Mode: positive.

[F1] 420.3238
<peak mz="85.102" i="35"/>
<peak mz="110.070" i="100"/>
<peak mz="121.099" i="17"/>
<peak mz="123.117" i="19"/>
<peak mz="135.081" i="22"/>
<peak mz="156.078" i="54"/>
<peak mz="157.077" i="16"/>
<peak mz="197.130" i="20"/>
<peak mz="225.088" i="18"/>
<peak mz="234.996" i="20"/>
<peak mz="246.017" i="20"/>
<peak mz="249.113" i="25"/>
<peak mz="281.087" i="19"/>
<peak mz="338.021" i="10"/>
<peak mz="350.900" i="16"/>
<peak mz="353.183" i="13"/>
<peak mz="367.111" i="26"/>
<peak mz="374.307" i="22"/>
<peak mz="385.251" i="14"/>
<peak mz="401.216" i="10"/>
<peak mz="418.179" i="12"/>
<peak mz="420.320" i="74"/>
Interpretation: Ion formula probably C24H42N3O3+. tR 351 s.

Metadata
Organism or sample type: Homo sapiens
Mass spectrometer: maXis
Study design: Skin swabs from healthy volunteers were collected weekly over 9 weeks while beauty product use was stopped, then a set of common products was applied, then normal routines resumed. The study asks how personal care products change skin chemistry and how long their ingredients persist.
Sample metadata: material: skin swab, Foot; treatment: personal products resumed; clinical group: healthy; method: C18 positive ESI, maXis Q-TOF; time: week 8
Data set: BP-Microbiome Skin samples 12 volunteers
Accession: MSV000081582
